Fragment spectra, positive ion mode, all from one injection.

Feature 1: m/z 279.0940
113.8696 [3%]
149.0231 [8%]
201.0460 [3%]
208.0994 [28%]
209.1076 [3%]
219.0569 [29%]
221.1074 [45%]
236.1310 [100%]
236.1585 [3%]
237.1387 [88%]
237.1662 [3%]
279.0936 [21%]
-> Best ion formula, uncertain: C18H16OP+. Some main peaks are unassigned, so the spectrum may be mixed. It comes off at 7.5 min.

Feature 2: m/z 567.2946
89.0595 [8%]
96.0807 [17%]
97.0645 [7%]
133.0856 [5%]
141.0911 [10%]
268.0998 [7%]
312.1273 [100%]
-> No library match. No formula scored well. Low-mass fragments fit 141.0911 C8H13O2+, 133.0856 C6H13O3+, 97.0645 C6H9O+, 96.0807 C6H10N+, 89.0595 C4H9O2+. It comes off at 7.4 min.

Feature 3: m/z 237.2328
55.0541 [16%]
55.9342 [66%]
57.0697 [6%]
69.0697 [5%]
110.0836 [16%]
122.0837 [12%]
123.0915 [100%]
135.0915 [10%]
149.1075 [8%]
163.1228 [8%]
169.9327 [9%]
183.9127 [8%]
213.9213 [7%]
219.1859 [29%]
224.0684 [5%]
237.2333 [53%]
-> Best ion formula, uncertain: C15H29N2+. Another ion of the same compound would help confirm this. Confidence 0.81. It comes off at 7.7 min.
Assigned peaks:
  237.2333: C15H29N2+ precursor
  123.0915: C7H11N2+ loss of C8H18
  69.0697: C5H9+ loss of C10H20N2
  57.0697: C4H9+ loss of C11H20N2
  55.0541: C4H7+ loss of C11H22N2

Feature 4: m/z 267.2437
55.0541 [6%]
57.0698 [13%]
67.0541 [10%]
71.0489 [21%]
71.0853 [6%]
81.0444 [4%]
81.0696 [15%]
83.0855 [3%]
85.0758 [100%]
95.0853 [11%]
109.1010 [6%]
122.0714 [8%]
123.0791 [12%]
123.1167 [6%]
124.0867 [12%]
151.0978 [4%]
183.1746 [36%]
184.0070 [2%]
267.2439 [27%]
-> Best ion formula, uncertain: C16H31N2O+. Confidence 0.75. It comes off at 7.7 min.
Possible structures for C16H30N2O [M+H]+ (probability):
  N-(3-cyanopropyl)dodecanamide, CCCCCCCCCCCC(=O)NCCCC#N (12%)
  CCCCCCCCCCCC(=O)NC(=N)C1CC1 (in silico) (4%)
  not listed (84%)
Assigned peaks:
  267.2439: C16H31N2O+ precursor
  183.1746: C12H23O+ loss of C4H8N2
  123.1167: C9H15+ loss of C7H16N2O
  109.1010: C8H13+ loss of C8H18N2O
  95.0853: C7H11+ loss of C9H20N2O
  85.0758: C4H9N2+ loss of C12H22O
  81.0696: C6H9+ loss of C10H22N2O
  71.0853: C5H11+ loss of C11H20N2O
  71.0489: C4H7O+ loss of C12H24N2
  67.0541: C5H7+
  57.0698: C4H9+
  55.0541: C4H7+

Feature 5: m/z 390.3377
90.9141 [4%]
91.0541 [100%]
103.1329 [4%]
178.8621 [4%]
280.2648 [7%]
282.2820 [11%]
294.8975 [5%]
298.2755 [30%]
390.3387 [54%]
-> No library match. Formula candidates: C25H44NO2+ 0.16. Low-mass fragments fit 91.0541 C7H7+. Possible markers: 91.0541 (benzyl or tropylium). It comes off at 7.5 min.

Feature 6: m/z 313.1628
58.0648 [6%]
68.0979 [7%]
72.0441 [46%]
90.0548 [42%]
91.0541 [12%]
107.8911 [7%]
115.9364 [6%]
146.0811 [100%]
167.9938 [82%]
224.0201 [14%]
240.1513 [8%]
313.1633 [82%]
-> Best ion formula, uncertain: C14H26NaO6+. Another ion of the same compound would help confirm this. Some main peaks are unassigned, so the spectrum may be mixed. It comes off at 7.5 min.

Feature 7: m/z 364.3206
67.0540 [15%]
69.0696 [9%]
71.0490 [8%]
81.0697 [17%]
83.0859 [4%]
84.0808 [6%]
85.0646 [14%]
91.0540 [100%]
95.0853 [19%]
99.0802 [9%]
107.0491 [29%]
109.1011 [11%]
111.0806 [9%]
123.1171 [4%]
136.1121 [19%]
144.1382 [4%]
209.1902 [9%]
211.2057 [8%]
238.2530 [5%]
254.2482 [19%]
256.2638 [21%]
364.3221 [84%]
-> Best ion formula, uncertain: C23H42NO2+. Confidence 0.87. It comes off at 7.6 min.
Assigned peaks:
  364.3221: C23H42NO2+ precursor
  256.2638: C16H34NO+ loss of C7H8O
  254.2482: C16H32NO+ loss of C7H10O
  238.2530: C16H32N+ loss of C7H10O2
  211.2057: C14H27O+ loss of C9H15NO
  209.1902: C14H25O+ loss of C9H17NO
  136.1121: C9H14N+
  123.1171: C9H15+
  111.0806: C7H11O+
  109.1011: C8H13+
  107.0491: C7H7O+
  99.0802: C6H11O+
  95.0853: C7H11+
  91.0540: C7H7+
  85.0646: C5H9O+
  84.0808: C5H10N+
  81.0697: C6H9+
  71.0490: C4H7O+
  69.0696: C5H9+
  67.0540: C5H7+

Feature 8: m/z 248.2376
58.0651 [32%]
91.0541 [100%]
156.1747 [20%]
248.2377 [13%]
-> [M]+ of C17H30N, probably Benzyl-dimethyl-octylammonium, CCCCCCCC[N+](C)(C)Cc1ccccc1. Class: Benzene and substituted derivatives. Confidence 0.77. It comes off at 7.6 min.
Possible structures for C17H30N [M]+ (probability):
  Benzyl-dimethyl-octylammonium, CCCCCCCC[N+](C)(C)Cc1ccccc1 (77%)
  not listed (23%)
Assigned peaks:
  248.2377: C17H30N+ precursor
  156.1747: C10H22N+ loss of C7H8
  91.0541: C7H7+ benzyl/tropylium
  58.0651: C3H8N+ dimethyliminium

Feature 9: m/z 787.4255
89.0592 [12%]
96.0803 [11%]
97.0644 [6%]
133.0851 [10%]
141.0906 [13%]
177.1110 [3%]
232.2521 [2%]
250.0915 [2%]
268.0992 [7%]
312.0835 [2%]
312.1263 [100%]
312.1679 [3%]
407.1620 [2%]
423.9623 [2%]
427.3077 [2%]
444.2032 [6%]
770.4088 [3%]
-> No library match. No formula scored well. Low-mass fragments fit 141.0906 C8H13O2+, 97.0644 C6H9O+, 96.0803 C6H10N+, 89.0592 C4H9O2+. It comes off at 7.7 min.

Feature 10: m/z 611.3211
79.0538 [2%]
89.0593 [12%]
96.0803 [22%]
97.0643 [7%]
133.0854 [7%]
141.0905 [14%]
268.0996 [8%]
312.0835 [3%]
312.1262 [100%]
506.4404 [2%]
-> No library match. No formula scored well. Low-mass fragments fit 141.0905 C8H13O2+, 133.0854 C6H13O3+, 97.0643 C6H9O+, 96.0803 C6H10N+, 89.0593 C4H9O2+. It comes off at 7.5 min.

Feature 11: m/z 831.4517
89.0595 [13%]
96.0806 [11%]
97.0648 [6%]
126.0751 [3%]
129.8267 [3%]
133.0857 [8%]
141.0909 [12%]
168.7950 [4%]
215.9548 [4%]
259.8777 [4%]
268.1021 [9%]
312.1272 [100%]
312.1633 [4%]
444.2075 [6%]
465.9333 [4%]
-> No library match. No formula scored well. Low-mass fragments fit 141.0909 C8H13O2+, 133.0857 C6H13O3+, 97.0648 C6H9O+, 96.0806 C6H10N+, 89.0595 C4H9O2+. It comes off at 7.7 min.

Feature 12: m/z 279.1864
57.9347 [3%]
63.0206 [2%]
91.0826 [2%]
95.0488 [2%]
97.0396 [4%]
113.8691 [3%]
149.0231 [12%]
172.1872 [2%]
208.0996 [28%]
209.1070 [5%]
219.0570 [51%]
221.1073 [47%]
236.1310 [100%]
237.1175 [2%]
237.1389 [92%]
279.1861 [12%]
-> Ion C19H23N2+, likely [M+H]+ of C19H22N2; structure open. Confidence 0.89. It comes off at 7.5 min.
Possible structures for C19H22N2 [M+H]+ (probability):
  CCN(c1ccc(-c2cc3ccccc3[nH]2)cc1)C(C)C (in silico) (10%)
  not listed (90%)
Assigned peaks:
  279.1861: C19H23N2+ precursor
  237.1389: C16H17N2+ loss of C3H6
  236.1310: C16H16N2+•
  221.1073: C15H13N2+ loss of C4H10
  209.1070: C14H13N2+ loss of C5H10
  208.0996: C14H12N2+•

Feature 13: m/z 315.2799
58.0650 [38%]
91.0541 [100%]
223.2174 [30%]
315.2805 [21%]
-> Ion C21H35N2+, likely [M]+ of C21H35N2; structure open. Confidence 0.87. It comes off at 7.6 min.
Possible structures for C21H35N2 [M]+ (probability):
  C[N+](C)(CCCCCCCCCCCC#N)Cc1ccccc1 (in silico) (23%)
  not listed (77%)
Assigned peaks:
  315.2805: C21H35N2+ precursor
  223.2174: C14H27N2+ loss of C7H8
  91.0541: C7H7+
  58.0650: C3H8N+

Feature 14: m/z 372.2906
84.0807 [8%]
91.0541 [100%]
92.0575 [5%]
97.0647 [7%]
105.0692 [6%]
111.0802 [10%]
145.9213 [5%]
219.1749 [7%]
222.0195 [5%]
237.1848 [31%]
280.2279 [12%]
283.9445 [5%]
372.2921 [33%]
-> Best ion formula, uncertain: C24H38NO2+. Confidence 0.76. It comes off at 7.4 min.
Assigned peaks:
  372.2921: C24H38NO2+ precursor
  237.1848: C15H25O2+ loss of C9H13N
  219.1749: C15H23O+ loss of C9H15NO
  111.0802: C7H11O+
  105.0692: C8H9+
  97.0647: C6H9O+
  91.0541: C7H7+
  84.0807: C5H10N+

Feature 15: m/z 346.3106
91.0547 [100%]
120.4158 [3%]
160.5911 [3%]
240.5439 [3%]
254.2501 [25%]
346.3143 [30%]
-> Ion C23H40NO+, likely [M]+ of C23H40NO; structure open. Class: Benzene and substituted derivatives. Confidence 0.89. It comes off at 7.7 min.
Possible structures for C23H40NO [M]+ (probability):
  CC(=O)CCCCCCCCCCCC[N+](C)(C)Cc1ccccc1 (6%)
  CCCCCCCCCCCC(=O)CC[N+](C)(C)Cc1ccccc1 (in silico) (4%)
  CCCCCCCCC(=O)CCCCC[N+](C)(C)Cc1ccccc1 (in silico) (3%)
  not listed (87%)
Assigned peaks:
  91.0547: C7H7+

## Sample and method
Organism: Escherichia coli
Mass spectrometer: Orbitrap ID-X
Method: Orbitrap ID-X LC-MS/MS
Extract: butanol
Dataset: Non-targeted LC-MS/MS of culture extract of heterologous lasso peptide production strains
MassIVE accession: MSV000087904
